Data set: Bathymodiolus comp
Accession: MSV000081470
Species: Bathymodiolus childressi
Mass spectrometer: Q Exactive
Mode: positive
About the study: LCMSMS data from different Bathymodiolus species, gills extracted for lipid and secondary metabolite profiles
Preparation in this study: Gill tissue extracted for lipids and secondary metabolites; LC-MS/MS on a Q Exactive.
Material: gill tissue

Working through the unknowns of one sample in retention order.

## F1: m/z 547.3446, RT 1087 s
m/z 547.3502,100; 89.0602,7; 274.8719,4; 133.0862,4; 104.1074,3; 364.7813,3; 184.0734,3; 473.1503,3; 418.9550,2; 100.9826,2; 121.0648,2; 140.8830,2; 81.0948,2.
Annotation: Low-mass fragments fit 133.0862 C6H13O3+, 121.0648 C8H9O+, 104.1074 C5H14NO+, 89.0602 C4H9O2+. Formula: undetermined. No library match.

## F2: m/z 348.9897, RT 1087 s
m/z 272.9823,100; 348.9894,71 "C9H18Cl3NaO4P+ (precursor)"; 139.0155,44; 272.8733,29; 196.9748,17; 69.0708,9 "C5H9+"; 57.0707,6 "C4H9+"; 89.0603,6; 59.0499,6 "C3H7O+"; 215.0240,6; 210.8737,4; 95.0859,4 "C7H11+".
Annotation: Likely Tris(1-chloro-2-propyl)phosphate, CC(CCl)OP(=O)(OC(C)CCl)OC(C)CCl or a close isomer (C9H18Cl3O4P, [M+Na]+).
Candidates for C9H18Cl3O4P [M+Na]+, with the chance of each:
Tris(1-chloro-2-propyl)phosphate, CC(CCl)OP(=O)(OC(C)CCl)OC(C)CCl (47%)
Tris(3-chloropropyl) phosphate, O=P(OCCCCl)(OCCCCl)OCCCCl (9%)
Tris(2-chloropropyl) phosphate, CC(Cl)COP(=O)(OCC(C)Cl)OCC(C)Cl (6%)
bis(1-chloropropan-2-yl) 2-chloropropyl phosphate, CC(Cl)COP(=O)(OC(C)CCl)OC(C)CCl (5%)
other (33%)

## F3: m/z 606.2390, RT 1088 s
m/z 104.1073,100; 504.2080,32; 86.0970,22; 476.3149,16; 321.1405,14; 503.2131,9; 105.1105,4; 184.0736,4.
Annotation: Low-mass fragments fit 104.1073 C5H14NO+, 86.0970 C5H12N+. Formula: undetermined. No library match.

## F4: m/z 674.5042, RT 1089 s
m/z 59.0499,100 "C3H7O+"; 89.0602,57 "C4H9O2+"; 117.0915,33 "C6H13O2+"; 85.1016,25 "C6H13+"; 104.1073,14; 133.0860,14 "C6H13O3+"; 71.0862,13 "C5H11+"; 57.0706,9 "C4H9+"; 454.6698,9; 532.0111,7; 352.3889,6; 115.0759,6 "C6H11O2+"; 423.4307,6; 218.1287,6; 77.0081,5.
Annotation: Likely formula C33H68O12 ([M+NH4]+, ion C33H72NO12+). Likely class: Organooxygen compounds.

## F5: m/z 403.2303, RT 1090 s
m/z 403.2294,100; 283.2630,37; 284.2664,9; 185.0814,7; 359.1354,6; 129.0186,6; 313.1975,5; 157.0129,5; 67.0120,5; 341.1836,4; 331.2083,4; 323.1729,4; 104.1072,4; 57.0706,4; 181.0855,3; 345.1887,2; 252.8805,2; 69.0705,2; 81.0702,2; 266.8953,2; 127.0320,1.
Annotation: Low-mass fragments fit 129.0186 C5H5O4+, 104.1072 C5H14NO+, 57.0706 C4H9+. Formula: undetermined. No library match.

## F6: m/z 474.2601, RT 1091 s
m/z 311.2579,100 "C19H35O3+ (loss of C2H7NNaO4P)"; 120.9663,67; 431.2164,61; 164.0083,48 "C2H8NNaO4P+"; 333.2417,24 "C19H34NaO3+ (loss of C2H8NO4P)"; 312.2615,9; 413.2065,9 "C19H35NaO6P+ (loss of C2H7NO)"; 62.0607,9 "C2H8NO+"; 104.1071,9 "C5H14NO+"; 95.0858,8 "C7H11+"; 432.2198,8; 67.0548,7 "C5H7+"; 81.0704,7 "C6H9+"; 195.0032,6 "C3H9NaO6P+"; 119.0855,6 "C9H11+".
Annotation: Likely formula C21H42NO7P ([M+Na]+, ion C21H42NNaO7P+). A better scan would help confirm this.

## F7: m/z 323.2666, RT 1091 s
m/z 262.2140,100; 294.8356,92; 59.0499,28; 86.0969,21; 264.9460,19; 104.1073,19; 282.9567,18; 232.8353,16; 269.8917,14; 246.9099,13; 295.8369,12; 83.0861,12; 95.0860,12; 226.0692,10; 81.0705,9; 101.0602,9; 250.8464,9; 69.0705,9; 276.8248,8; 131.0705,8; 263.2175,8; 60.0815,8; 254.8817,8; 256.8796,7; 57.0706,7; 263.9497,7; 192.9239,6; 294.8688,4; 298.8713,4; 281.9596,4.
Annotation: Low-mass fragments fit 104.1073 C5H14NO+, 101.0602 C5H9O2+, 95.0860 C7H11+, 86.0969 C5H12N+, 83.0861 C6H11+, 81.0705 C6H9+, 69.0705 C5H9+, 60.0815 C3H10N+. Formula: undetermined. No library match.

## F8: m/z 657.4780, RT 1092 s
m/z 59.0499,100 "C3H7O+"; 104.1073,55; 89.0603,23 "C4H9O2+"; 268.2638,23; 101.0601,18 "C5H9O2+"; 117.0915,16 "C6H13O2+"; 85.1017,14 "C6H13+"; 57.0342,6 "C3H5O+"; 71.0861,6 "C5H11+"; 57.0708,6 "C4H9+"; 133.0862,5 "C6H13O3+"; 168.0349,5; 138.0977,4; 86.0965,4; 334.3401,4.
Annotation: Likely PPG (11), CC(O)COC(C)COC(C)COC(C)COC(C)COC(C)COC(C)COC(C)COC(C)COC(C)COC(C)CO or a close isomer (C33H68O12, [M+H]+).
Candidates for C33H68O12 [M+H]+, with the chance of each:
PPG (11), CC(O)COC(C)COC(C)COC(C)COC(C)COC(C)COC(C)COC(C)COC(C)COC(C)COC(C)CO (46%)
other (54%)
